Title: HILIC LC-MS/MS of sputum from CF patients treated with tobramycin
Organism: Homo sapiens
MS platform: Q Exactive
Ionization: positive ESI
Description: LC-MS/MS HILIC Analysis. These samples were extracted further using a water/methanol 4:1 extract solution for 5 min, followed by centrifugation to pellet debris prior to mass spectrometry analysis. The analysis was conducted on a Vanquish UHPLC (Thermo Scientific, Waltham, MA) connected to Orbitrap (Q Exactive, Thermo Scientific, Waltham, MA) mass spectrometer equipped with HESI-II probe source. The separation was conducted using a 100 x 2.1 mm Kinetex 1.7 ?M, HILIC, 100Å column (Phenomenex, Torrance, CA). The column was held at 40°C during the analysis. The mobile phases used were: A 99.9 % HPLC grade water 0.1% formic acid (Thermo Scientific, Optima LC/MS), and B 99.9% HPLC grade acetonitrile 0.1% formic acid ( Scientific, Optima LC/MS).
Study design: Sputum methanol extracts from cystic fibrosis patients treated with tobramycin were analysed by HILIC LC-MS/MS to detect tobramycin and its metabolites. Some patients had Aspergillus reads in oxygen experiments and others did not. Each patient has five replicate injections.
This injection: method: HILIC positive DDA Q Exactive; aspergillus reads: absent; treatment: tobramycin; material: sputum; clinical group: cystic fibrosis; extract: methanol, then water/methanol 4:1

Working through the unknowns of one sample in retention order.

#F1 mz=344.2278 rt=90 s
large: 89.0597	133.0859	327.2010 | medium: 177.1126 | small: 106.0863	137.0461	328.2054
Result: [M+NH4]+ of C14H30O8; best candidate, uncertain: heptaethylene glycol, OCCOCCOCCOCCOCCOCCOCCO.
Fragment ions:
  89.0597 = C4H9O2+
  133.0859 = C6H13O3+
  177.1126 = C8H17O4+
  327.2010 = C14H31O8+ loss of NH3
Candidates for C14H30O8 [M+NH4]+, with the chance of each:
  heptaethylene glycol, OCCOCCOCCOCCOCCOCCOCCO: 66%
  other: 34%

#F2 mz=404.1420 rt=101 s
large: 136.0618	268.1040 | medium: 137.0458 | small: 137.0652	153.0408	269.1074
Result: Fragments with one fitting formula: 137.0458 C5H5N4O+, 136.0618 C5H6N5+. Ranked ion formulas (unconfirmed): C15H18N9O5+, score 0.15; C14H22N5O9+, score 0.10; C15H26N5O4S2+, score 0.10.

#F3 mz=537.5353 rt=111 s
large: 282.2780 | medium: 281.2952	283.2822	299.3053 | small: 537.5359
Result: Likely formula C34H68N2O2 ([M+H]+, ion C34H69N2O2+).

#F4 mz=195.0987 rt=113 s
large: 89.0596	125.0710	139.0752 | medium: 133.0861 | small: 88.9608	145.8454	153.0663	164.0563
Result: Ion formula probably C7H11N6O+. This ion alone may not settle the call.

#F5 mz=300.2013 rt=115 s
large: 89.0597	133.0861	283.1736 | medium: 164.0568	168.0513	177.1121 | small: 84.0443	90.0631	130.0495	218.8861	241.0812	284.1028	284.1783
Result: [M+NH4]+ of C12H26O7; best candidate, uncertain: Hexaethylene glycol, OCCOCCOCCOCCOCCOCCO.
Fragment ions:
  89.0597 = C4H9O2+
  133.0861 = C6H13O3+
Candidates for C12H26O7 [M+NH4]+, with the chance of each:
  Hexaethylene glycol, OCCOCCOCCOCCOCCOCCO: 63%
  other: 37%

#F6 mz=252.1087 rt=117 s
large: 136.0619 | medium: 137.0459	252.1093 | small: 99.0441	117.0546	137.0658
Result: [M+H]+ of C10H13N5O3; best candidate, uncertain: Deoxyadenosine, Nc1ncnc2c1ncn2C1CC(O)C(CO)O1.
Fragment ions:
  99.0441 = C5H7O2+
  117.0546 = C5H9O3+
  136.0619 = C5H6N5+
  137.0459 = C5H5N4O+
  252.1093 = C10H14N5O3+ precursor
Candidates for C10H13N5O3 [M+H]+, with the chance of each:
  Deoxyadenosine, Nc1ncnc2c1ncn2C1CC(O)C(CO)O1: 54%
  5'-deoxyadenosine, CC1OC(n2cnc3c(N)ncnc32)C(O)C1O: 4%
  cordycepin, Nc1ncnc2c1ncn2C1OC(CO)CC1O: 4%
  other: 38%

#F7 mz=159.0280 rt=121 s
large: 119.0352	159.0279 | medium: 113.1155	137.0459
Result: Fragments with one fitting formula: 119.0352 C5H3N4+.

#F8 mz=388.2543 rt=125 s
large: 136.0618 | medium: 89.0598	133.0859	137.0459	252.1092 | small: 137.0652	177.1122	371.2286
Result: Ion formula probably C16H38NO9+.

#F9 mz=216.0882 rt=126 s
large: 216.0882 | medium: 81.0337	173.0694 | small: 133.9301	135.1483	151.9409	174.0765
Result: [M+H]+ of C10H9N5O; a weak lead is kinetin, c1coc(CNc2[nH]cnc3ncnc2-3)c1 or something close to it.
Fragment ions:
  81.0337 = C5H5O+
  173.0694 = C8H7N5+•
  174.0765 = C8H8N5+ loss of C2H2O
  216.0882 = C10H10N5O+ precursor
Candidates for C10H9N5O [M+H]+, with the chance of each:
  1-(1H-imidazo[2,1-f]purin-7-yl)propan-2-one, CC(=O)Cc1cnc2c3[nH]cnc3ncn12: 26%
  kinetin, c1coc(CNc2[nH]cnc3ncnc2-3)c1: 17%
  8-(5-methylfuran-2-yl)-7H-purin-6-amine, Cc1ccc(-c2nc3ncnc(N)c3[nH]2)o1: 4%
  other: 53%

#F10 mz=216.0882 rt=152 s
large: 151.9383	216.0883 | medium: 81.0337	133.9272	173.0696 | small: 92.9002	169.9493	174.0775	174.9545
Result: Composition C10H10N5O+; not identified further.

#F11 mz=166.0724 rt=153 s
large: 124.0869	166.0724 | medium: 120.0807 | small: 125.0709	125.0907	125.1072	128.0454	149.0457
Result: Ion formula probably C6H8N5O+.

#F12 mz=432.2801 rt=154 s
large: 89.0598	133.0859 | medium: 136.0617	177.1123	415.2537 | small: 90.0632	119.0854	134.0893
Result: Likely Nonaethylene glycol, OCCOCCOCCOCCOCCOCCOCCOCCOCCO (C18H38O10, [M+NH4]+).
Fragment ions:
  89.0598 = C4H9O2+ (*CCOCCO)
  119.0854 = C9H11+
  133.0859 = C6H13O3+ (*CCOCCOCCO)
  177.1123 = C8H17O4+ (*CCOCCOCCOCCO)
  415.2537 = C18H39O10+ loss of NH3
Candidates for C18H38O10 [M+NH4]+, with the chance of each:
  Nonaethylene glycol, OCCOCCOCCOCCOCCOCCOCCOCCOCCO: 86%
  other: 14%

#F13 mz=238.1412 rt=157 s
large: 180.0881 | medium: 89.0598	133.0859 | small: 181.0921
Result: Fragments with one fitting formula: 133.0859 C6H13O3+, 89.0598 C4H9O2+.

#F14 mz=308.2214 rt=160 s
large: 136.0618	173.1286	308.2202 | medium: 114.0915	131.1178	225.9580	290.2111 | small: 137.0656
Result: Ion formula probably C18H30NO3+. This scan alone may not settle the call. Some main peaks are unassigned, so the spectrum may be mixed.

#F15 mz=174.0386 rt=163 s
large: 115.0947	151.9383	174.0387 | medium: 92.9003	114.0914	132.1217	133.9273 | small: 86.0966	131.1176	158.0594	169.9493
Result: Reads as inorganic or metal-containing ion. This scan alone may not settle the call.

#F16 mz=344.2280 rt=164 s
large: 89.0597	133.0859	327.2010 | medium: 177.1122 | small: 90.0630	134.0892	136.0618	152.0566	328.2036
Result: [M+NH4]+ of C14H30O8; best candidate, uncertain: heptaethylene glycol, OCCOCCOCCOCCOCCOCCOCCO.
Fragment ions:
  89.0597 = C4H9O2+
  133.0859 = C6H13O3+
  177.1122 = C8H17O4+
  327.2010 = C14H31O8+ loss of NH3
Candidates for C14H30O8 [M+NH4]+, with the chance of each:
  heptaethylene glycol, OCCOCCOCCOCCOCCOCCOCCO: 66%
  other: 34%
